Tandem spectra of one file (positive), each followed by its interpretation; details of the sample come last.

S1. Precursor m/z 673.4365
strong (>30%): 89.0597 [C4H9O2+] 171.1378 [C10H19O2+] 241.1795 [C14H25O3+]
medium (5-30%): 89.0232 [C3H5O3+] 95.0855 [C7H11+] 113.0962 [C7H13O+] 133.0858 157.1223 [C9H17O2+] 177.1124 [C8H17O4+] 242.1832
Result: Ion C32H65O14+, likely [M+H]+ of C32H64O14; structure open. Estimated probability 0.78. RT = 316 s

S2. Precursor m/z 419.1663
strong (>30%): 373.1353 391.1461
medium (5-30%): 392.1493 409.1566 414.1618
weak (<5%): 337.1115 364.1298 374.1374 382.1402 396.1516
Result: Ranked ion formulas (unconfirmed): C17H27N2O10+ (51% of fragment height). RT = 312 s

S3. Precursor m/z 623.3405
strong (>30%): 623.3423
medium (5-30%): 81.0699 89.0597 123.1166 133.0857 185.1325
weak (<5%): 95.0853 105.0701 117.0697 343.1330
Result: By mass alone: 123.1166 C9H15+, 117.0697 C9H9+, 105.0701 C8H9+, 95.0853 C7H11+, 89.0597 C4H9O2+, 81.0699 C6H9+. RT = 313 s

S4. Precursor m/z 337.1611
strong (>30%): 277.1403 [C14H22NaO4+ (loss of C2H4O2)] 337.1616 [C16H26NaO6+ (precursor)]
medium (5-30%): 84.9596 93.0698 [C7H9+] 107.0854 [C8H11+] 135.1166 [C10H15+] 217.1198 [C12H18NaO2+ (loss of C4H8O4)]
weak (<5%): 79.0543 [C6H7+] 153.1270 [C10H17O+ (loss of C6H9NaO5)] 171.1379 [C10H19O2+ (loss of C6H7NaO4)]
Result: Ion C16H26NaO6+, likely [M+Na]+ of C16H26O6; structure open. Estimated probability 0.73. RT = 315 s.
Possible structures for C16H26O6 [M+Na]+ (probability): CC(=O)OCC(C)C1CC(OC(C)=O)C(C)C1COC(C)=O 24% | CC(=O)OCC1(C)CCCC(OC(C)=O)C1(C)COC(C)=O 11% | CC(=O)OC1CC(C)(C(C)C)CC(OC(C)=O)C1OC(C)=O 8% | CC(=O)OCC(OC(C)=O)C(C)(C)C(C=C(C)C)OC(C)=O 8% | other 49%

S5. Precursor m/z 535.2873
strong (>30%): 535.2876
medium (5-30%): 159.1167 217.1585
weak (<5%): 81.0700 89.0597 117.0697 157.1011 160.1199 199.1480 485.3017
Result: By mass alone: 159.1167 C12H15+, 157.1011 C12H13+, 117.0697 C9H9+, 89.0597 C4H9O2+, 81.0700 C6H9+. RT = 310 s

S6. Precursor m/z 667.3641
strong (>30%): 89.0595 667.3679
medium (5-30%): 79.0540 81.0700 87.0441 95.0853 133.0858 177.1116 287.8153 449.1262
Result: By mass alone: 95.0853 C7H11+, 89.0595 C4H9O2+, 87.0441 C4H7O2+, 81.0700 C6H9+, 79.0540 C6H7+. RT = 314 s

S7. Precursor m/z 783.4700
strong (>30%): 783.4706 [C36H72NaO16+ (precursor)]
medium (5-30%): 89.0597 [C4H9O2+] 133.0860 171.1377 [C10H19O2+] 172.1413
weak (<5%): 95.0853 [C7H11+] 105.0699 [C8H9+] 131.0853 [C10H11+] 177.1116 [C8H17O4+] 639.3572 [C28H56NaO14+ (loss of C8H16O2)]
Result: Ion formula probably C36H72NaO16+. Estimated probability 0.58. RT = 317 s.
Possible structures for C36H72O16 [M+Na]+ (probability): CCCCC(CC)C(=O)OCCOCCOCCOCCOCCOCCOCCOCCOCCOCCOCCOCCOCCOCCO 20% | CCCCCCCC(=O)OCCOCCOCCOCCOCCOCCOCCOCCOCCOCCOCCOCCOCCOCCO 11% | other 69%

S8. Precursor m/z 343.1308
strong (>30%): 343.1314 [C18H24KO4+ (precursor)]
medium (5-30%): 89.0596 133.0858
weak (<5%): 87.0440 [C4H7O2+] 177.1120 327.2006
Result: Ion formula probably C18H24KO4+. Estimated probability 0.60. RT = 315 s.
Possible structures for C18H24O4 [M+K]+ (probability): Estetrol, CC12CCC3c4ccc(O)cc4CCC3C1C(O)C(O)C2O 30% | other 70%

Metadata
Organism or sample type: Homo sapiens
Mass spectrometer: Q Exactive
Study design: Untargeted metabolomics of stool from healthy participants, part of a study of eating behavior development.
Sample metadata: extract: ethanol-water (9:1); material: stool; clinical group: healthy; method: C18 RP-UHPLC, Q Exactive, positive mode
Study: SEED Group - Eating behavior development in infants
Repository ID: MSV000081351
